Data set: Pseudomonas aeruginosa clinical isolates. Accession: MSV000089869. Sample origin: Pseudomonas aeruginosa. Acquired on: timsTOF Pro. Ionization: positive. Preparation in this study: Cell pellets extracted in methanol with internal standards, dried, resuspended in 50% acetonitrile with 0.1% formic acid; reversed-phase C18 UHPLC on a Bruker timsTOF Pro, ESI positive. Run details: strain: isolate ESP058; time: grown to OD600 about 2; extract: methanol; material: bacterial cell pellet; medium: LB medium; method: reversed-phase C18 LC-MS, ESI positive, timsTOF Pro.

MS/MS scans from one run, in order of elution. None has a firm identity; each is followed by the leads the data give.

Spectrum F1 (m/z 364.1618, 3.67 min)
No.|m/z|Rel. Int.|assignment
1|69.043|6|
2|70.065|88|C4H8N+
3|72.082|8|C4H10N+
4|83.059|10|
5|84.044|20|C4H6NO+
6|93.044|8|C5H5N2+
7|95.061|8|C5H7N2+
8|98.061|8|C5H8NO+
9|101.107|6|C5H13N2+
10|103.055|10|
11|107.049|5|C7H7O+
12|110.071|100|C5H8N3+
13|114.043|6|
14|116.073|7|
15|120.081|33|C8H10N+
16|121.082|11|
17|130.066|6|C9H8N+
18|132.051|6|
19|156.077|82|C6H10N3O2+
20|166.066|7|C12H8N+ loss of C4H14N4O5
21|166.087|17|C9H12NO2+ loss of C7H10N4O3
22|181.097|25|C9H13N2O2+ loss of C7H9N3O3
23|182.101|9|
24|195.034|5|
25|204.009|4|
26|209.090|20|
27|211.145|7|C11H19N2O2+ loss of C5H3N3O3
28|223.155|6|C11H19N4O+ loss of C5H3NO4
29|229.155|20|
30|255.143|5|
31|256.127|6|
32|302.200|6|
33|310.108|8|
34|322.156|6|
35|330.190|10|
36|364.163|10|precursor
What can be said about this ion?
Likely formula C16H21N5O5 ([M+H]+, ion C16H22N5O5+). Class: Polypeptides.
Possible structures (probability): O=C1CCC(C(=O)N2CCCC2C(=O)NC(Cc2cnc[nH]2)C(=O)O)N1 as [M+H]+ (in silico), p=0.17; NC(CCC(=O)O)C(=O)N1CCCC1C(=O)NC(Cc1cnc[nH]1)C(=O)O as [M+H-H2O]+, p=0.08; O=C1CCC(C(=O)NC(CC2C=NC=N2)C(=O)N2CCCC2C(=O)O)N1 as [M+H]+, p=0.03; not listed, p=0.72

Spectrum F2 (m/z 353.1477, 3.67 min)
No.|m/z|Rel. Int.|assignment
1|56.049|6|C3H6N+
2|59.030|4|
3|70.065|10|C4H8N+
4|77.037|3|
5|82.063|4|C3H9NNa+
6|103.054|12|C8H7+
7|120.082|14|
8|121.085|4|
9|135.033|3|
10|136.078|6|
11|144.043|4|C7H7NNaO+
12|148.059|3|
13|166.087|16|C9H12NO2+ loss of C9H10NNaO2
14|168.062|3|
15|172.105|5|
16|180.149|4|
17|188.068|100|C9H11NNaO2+ loss of C9H11NO2
18|188.164|4|
19|189.071|25|
20|205.103|4|
21|213.128|6|C15H17O+ loss of C3H5N2NaO3
22|235.083|3|
23|262.111|5|
Which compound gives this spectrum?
Tentative composition C18H22N2NaO4+.

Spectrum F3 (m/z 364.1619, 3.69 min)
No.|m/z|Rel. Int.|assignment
1|60.044|8|C2H6NO+
2|60.956|4|
3|70.064|100|
4|83.060|20|C4H7N2+
5|84.044|20|C4H6NO+
6|84.079|8|
7|85.050|6|
8|87.101|7|
9|96.045|8|C5H6NO+
10|108.081|5|C7H10N+
11|110.072|60|C5H8N3+
12|112.087|7|C5H10N3+
13|120.081|28|C8H10N+
14|121.086|14|C5H13O3+
15|129.067|6|
16|149.057|9|C4H9N2O4+
17|150.093|10|
18|156.077|70|C6H10N3O2+
19|159.081|4|
20|163.087|7|C9H11N2O+
21|166.061|17|C7H8N3O2+ loss of C9H14N2O3
22|166.087|18|C9H12NO2+ loss of C7H10N4O3
23|177.089|6|
24|179.111|6|
25|181.099|18|
26|190.045|5|
27|191.086|4|
28|200.098|4|
29|208.108|7|C10H14N3O2+ loss of C6H8N2O3
30|209.091|5|
31|229.154|20|
32|235.121|15|C13H17NO3+•
33|253.129|11|C11H17N4O3+ loss of C5H5NO2
34|292.126|5|
35|348.204|6|
36|364.163|17|precursor
Annotation?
Likely formula C16H21N5O5 ([M+H]+, ion C16H22N5O5+). A better scan would help confirm this.
Possible structures for C16H21N5O5 [M+H]+ (probability): O=C1CCC(C(=O)N2CCCC2C(=O)NC(Cc2cnc[nH]2)C(=O)O)N1 (in silico), p=0.08; C=C(NC(C)=O)C(=O)N1CCCC1C(=O)NC(Cc1cnc[nH]1)C(=O)O (in silico), p=0.05; not listed, p=0.87

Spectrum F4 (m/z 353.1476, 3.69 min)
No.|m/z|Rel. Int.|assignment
1|70.027|5|CH5NNaO+
2|74.058|4|
3|80.056|5|
4|103.057|11|
5|108.005|4|C3H3NNaO2+
6|120.081|20|C8H10N+
7|121.083|3|
8|127.086|4|C6H11N2O+
9|130.066|4|C9H8N+
10|131.049|5|C9H7O+
11|141.102|5|C7H13N2O+
12|156.081|4|
13|161.092|3|
14|166.085|4|
15|167.077|5|
16|169.099|3|
17|172.096|4|
18|188.069|100|C9H11NNaO2+ loss of C9H11NO2
19|189.071|7|
20|207.112|4|C11H15N2O2+ loss of C7H7NaO2
21|353.145|4|precursor
Best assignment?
Tentative composition C18H22N2NaO4+.

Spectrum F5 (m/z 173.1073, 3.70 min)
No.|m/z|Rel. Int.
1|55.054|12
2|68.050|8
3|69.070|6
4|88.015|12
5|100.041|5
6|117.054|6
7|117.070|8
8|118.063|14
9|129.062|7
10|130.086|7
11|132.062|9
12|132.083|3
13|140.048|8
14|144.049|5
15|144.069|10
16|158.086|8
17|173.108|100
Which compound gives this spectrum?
Tentative composition C11H13N2+.

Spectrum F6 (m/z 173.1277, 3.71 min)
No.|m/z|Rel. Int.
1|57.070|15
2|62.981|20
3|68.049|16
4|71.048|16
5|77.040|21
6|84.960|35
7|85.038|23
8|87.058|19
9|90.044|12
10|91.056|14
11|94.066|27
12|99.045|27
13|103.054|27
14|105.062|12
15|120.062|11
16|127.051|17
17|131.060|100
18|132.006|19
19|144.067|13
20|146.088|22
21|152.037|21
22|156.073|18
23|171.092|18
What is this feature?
Tentative composition C8H17N2O2+. A better scan would help confirm this.

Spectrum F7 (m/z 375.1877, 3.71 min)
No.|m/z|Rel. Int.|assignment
1|57.032|7|
2|70.065|26|C4H8N+
3|82.028|8|
4|84.045|11|C4H6NO+
5|84.077|7|
6|86.096|100|C5H12N+
7|88.050|7|
8|91.059|10|
9|101.073|5|
10|103.058|16|
11|118.065|7|C8H8N+
12|120.082|25|C8H10N+
13|121.083|8|
14|125.071|6|C6H9N2O+
15|126.054|8|C6H8NO2+
16|129.067|8|
17|129.103|24|C6H13N2O+
18|130.049|9|
19|131.119|11|C6H15N2O+
20|137.048|9|
21|138.092|7|C8H12NO+
22|146.060|6|C9H8NO+
23|147.074|13|
24|148.059|11|
25|166.086|18|C9H12NO2+
26|175.152|5|
27|183.112|18|
28|187.069|5|
29|192.067|5|C10H10NO3+ loss of C5H17N3O4
30|201.126|10|C12H15N3+•
31|208.097|5|C11H14NO3+ loss of C4H13N3O4
32|209.095|6|
33|226.114|6|
34|229.155|7|C11H21N2O3+ loss of C4H6N2O4
35|244.100|5|
36|245.075|25|
Annotation?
Likely formula C15H26N4O7 ([M+H]+, ion C15H27N4O7+). Class: Polypeptides. A better scan would help confirm this.
Possible structures for C15H26N4O7 [M+H]+ (probability): Leu-Asn-Glu, CC(C)CC(N)C(=O)NC(CC(N)=O)C(=O)NC(CCC(=O)O)C(=O)O, p=0.24; Ile-Asn-Glu, CCC(C)C(N)C(=O)NC(CC(N)=O)C(=O)NC(CCC(=O)O)C(=O)O, p=0.05; not listed, p=0.71

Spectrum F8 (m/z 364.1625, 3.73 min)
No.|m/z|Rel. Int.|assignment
1|55.054|5|C4H7+
2|70.065|54|C4H8N+
3|72.084|7|
4|73.086|5|
5|74.024|5|C2H4NO2+
6|83.060|6|C4H7N2+
7|84.044|22|C4H6NO+
8|93.049|5|
9|95.061|5|C5H7N2+
10|103.058|8|
11|105.045|5|C6H5N2+
12|107.048|11|C7H7O+
13|110.072|24|C5H8N3+
14|111.054|5|
15|120.082|100|C8H10N+
16|121.085|9|
17|130.090|5|
18|149.060|10|C9H9O2+
19|153.102|5|C8H13N2O+
20|156.077|43|C6H10N3O2+
21|166.064|6|
22|166.087|49|C9H12NO2+ loss of C7H10N4O3
23|168.087|5|C5H14NO5+ loss of C11H8N4
24|173.124|6|
25|178.139|5|
26|181.099|15|
27|192.084|5|
28|195.049|6|
29|199.106|6|
30|200.103|7|C8H14N3O3+ loss of C8H8N2O2
31|209.090|17|
32|229.156|19|
33|235.116|15|
34|249.046|5|
35|253.136|7|
36|255.132|5|
Best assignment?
Likely formula C16H21N5O5 ([M+H]+, ion C16H22N5O5+). A better scan would help confirm this.
Possible structures for C16H21N5O5 [M+H]+ (probability): O=C1CCC(C(=O)N2CCCC2C(=O)NC(Cc2cnc[nH]2)C(=O)O)N1 (in silico), p=0.08; C=C(NC(C)=O)C(=O)N1CCCC1C(=O)NC(Cc1cnc[nH]1)C(=O)O (in silico), p=0.05; not listed, p=0.87

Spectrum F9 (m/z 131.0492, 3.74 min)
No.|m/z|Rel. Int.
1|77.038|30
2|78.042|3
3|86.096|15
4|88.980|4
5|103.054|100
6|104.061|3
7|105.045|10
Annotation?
Neutral losses: CO to 103.054. Fragments with one fitting formula: 103.054 C8H7+, 77.038 C6H5+.

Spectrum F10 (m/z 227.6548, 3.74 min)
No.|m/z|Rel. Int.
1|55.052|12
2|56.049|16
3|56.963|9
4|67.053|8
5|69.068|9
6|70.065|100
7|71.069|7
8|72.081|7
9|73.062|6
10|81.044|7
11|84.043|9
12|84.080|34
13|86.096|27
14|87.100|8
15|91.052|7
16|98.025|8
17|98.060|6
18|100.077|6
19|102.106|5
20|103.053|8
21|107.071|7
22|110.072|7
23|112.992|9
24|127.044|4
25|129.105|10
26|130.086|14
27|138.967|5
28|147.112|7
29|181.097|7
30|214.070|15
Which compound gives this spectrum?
Not annotated.

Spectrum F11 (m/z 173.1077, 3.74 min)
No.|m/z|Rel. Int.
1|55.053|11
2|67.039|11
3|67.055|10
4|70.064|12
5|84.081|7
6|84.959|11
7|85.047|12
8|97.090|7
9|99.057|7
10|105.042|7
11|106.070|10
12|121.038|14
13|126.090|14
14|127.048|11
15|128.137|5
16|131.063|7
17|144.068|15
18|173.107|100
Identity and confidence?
Tentative composition C11H13N2+.

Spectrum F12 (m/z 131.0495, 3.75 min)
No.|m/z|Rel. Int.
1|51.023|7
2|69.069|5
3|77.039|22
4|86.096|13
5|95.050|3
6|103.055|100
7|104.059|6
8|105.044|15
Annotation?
Neutral losses: CO to 103.055. Fragments with one fitting formula: 103.055 C8H7+, 77.039 C6H5+, 51.023 C4H3+.

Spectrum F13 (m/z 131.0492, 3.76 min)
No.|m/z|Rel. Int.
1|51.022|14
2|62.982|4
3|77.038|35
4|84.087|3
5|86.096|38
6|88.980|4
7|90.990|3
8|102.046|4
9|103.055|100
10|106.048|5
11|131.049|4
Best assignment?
Neutral losses: CO to 103.055. Fragments with one fitting formula: 103.055 C8H7+, 77.038 C6H5+, 51.022 C4H3+.

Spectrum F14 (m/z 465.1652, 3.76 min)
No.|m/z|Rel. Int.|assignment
1|56.049|45|C3H6N+
2|61.010|12|C2H5S+
3|72.080|54|C4H10N+
4|73.076|9|C3H9N2+
5|74.059|41|C3H8NO+
6|82.065|30|C5H8N+
7|84.044|35|C4H6NO+
8|85.084|8|
9|86.098|14|
10|102.055|34|C4H8NO2+
11|104.054|21|
12|110.072|9|C5H8N3+
13|120.080|26|C8H10N+
14|125.071|13|C6H9N2O+
15|127.050|9|C5H7N2O2+
16|127.086|77|C6H11N2O+
17|134.047|22|
18|137.078|8|
19|142.106|10|
20|148.060|19|C5H10NO4+
21|166.087|17|C9H12NO2+
22|175.091|100|
23|176.092|9|
24|186.059|8|C8H12NO2S+
25|195.114|22|
26|203.087|33|
27|218.087|16|C12H14N2S+•
28|227.067|16|C9H11N2O5+
29|233.094|8|
30|241.116|22|
31|245.078|75|C9H13N2O6+
32|246.082|15|
33|247.131|21|C13H17N3O2+•
34|251.153|13|C9H23N4O2S+
35|261.090|10|C10H17N2O4S+
36|263.105|17|C10H19N2O4S+
Identity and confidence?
Likely formula C17H28N4O9S ([M+H]+, ion C17H29N4O9S+). Class: Polypeptides.
Possible structures for C17H28N4O9S [M+H]+ (probability): CSCCC(NC(=O)C(C)N)C(=O)NC(CCC(=O)O)C(=O)NC(CC(=O)O)C(=O)O (in silico), p=0.17; not listed, p=0.83

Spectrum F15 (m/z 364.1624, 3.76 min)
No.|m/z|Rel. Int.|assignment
1|56.050|3|
2|56.964|3|
3|70.065|22|C4H8N+
4|72.070|3|
5|72.081|3|
6|74.060|6|C3H8NO+
7|77.037|4|
8|83.060|9|C4H7N2+
9|84.081|5|C5H10N+
10|86.096|6|C5H12N+
11|93.044|5|
12|103.054|12|C8H7+
13|110.072|29|C5H8N3+
14|120.081|100|C8H10N+
15|121.082|6|
16|128.069|3|
17|149.066|3|
18|153.103|4|
19|154.106|3|
20|156.078|14|
21|166.087|79|C9H12NO2+ loss of C7H10N4O3
22|167.087|7|
23|181.098|14|C9H13N2O2+ loss of C7H9N3O3
24|199.108|18|C9H15N2O3+ loss of C7H7N3O2
25|200.112|3|
26|209.090|3|
27|229.156|6|
Which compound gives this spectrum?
Likely formula C16H21N5O5 ([M+H]+, ion C16H22N5O5+). A better scan would help confirm this.
Possible structures for C16H21N5O5 [M+H]+ (probability): O=C1CCC(C(=O)N2CCCC2C(=O)NC(Cc2cnc[nH]2)C(=O)O)N1 (in silico), p=0.08; C=C(NC(C)=O)C(=O)N1CCCC1C(=O)NC(Cc1cnc[nH]1)C(=O)O (in silico), p=0.05; not listed, p=0.87

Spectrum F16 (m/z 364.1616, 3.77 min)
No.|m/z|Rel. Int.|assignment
1|70.065|30|C4H8N+
2|77.039|5|C6H5+
3|83.060|3|
4|84.044|8|C4H6NO+
5|86.097|3|
6|93.069|3|
7|103.054|18|C8H7+
8|107.049|3|
9|110.071|19|C5H8N3+
10|120.081|100|C8H10N+
11|121.084|10|
12|138.066|4|
13|149.060|6|C9H9O2+
14|153.103|3|
15|156.078|6|
16|166.059|3|
17|166.087|48|C9H12NO2+ loss of C7H10N4O3
18|181.097|10|C9H13N2O2+ loss of C7H9N3O3
19|191.080|3|
20|199.109|14|C9H15N2O3+ loss of C7H7N3O2
21|209.093|3|
22|253.131|4|
What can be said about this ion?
Likely formula C16H21N5O5 ([M+H]+, ion C16H22N5O5+). A better scan would help confirm this.
Possible structures for C16H21N5O5 [M+H]+ (probability): O=C1CCC(C(=O)N2CCCC2C(=O)NC(Cc2cnc[nH]2)C(=O)O)N1 (in silico), p=0.08; C=C(NC(C)=O)C(=O)N1CCCC1C(=O)NC(Cc1cnc[nH]1)C(=O)O (in silico), p=0.05; not listed, p=0.87
